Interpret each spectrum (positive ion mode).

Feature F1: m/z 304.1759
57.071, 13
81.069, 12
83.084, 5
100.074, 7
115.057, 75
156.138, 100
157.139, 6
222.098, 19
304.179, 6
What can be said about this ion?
Fragments with one fitting formula: 57.071 C4H9+. Tentative formulas, best first: C15H30NOS2+, score 0.11. tR 10.8 min.

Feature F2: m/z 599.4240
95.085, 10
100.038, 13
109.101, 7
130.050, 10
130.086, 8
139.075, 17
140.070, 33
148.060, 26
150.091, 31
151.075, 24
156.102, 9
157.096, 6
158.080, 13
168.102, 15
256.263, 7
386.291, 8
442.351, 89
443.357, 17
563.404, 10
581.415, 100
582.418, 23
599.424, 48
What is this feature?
Losses from the precursor: H2O to 581.415. Tentative formulas, best first: C32H59N2O8+, score 0.57. Top candidate: [M+H]+ of C32H58N2O8. Under C32H59N2O8+: fragment formulas: 581.415 C32H57N2O7+, 563.404 C32H55N2O6+, 442.351 C25H48NO5+, 386.291 C21H40NO5+, 256.263 C16H34NO+, 168.102 C9H14NO2+, 158.080 C7H12NO3+, 157.096 C7H13N2O2+, 156.102 C8H14NO2+, 151.075 C9H11O2+, 150.091 C9H12NO+, 148.060 C5H10NO4+, 140.070 C7H10NO2+, 139.075 C8H11O2+, 130.086 C6H12NO2+, 130.050 C5H8NO3+, 109.101 C8H13+, 100.038 C4H6NO2+, 95.085 C7H11+. tR 11.0 min.

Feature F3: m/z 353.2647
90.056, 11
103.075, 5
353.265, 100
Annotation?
The ion is C19H38NaO4+. Another ion of the same compound would help confirm this. tR 11.0 min.

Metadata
Species: Streptomyces coelicolor
MS platform: ESI-qQTOF Impact II
This injection: method: positive mode LC-MS/MS; extract: ethyl acetate crude extract; genotype: heterologous expression of epn/tmc cluster; strain: M1146-epn/tmc; medium: A1 medium
Study: Streptomyces sp. BRA-346 HeterologousExpression
Accession: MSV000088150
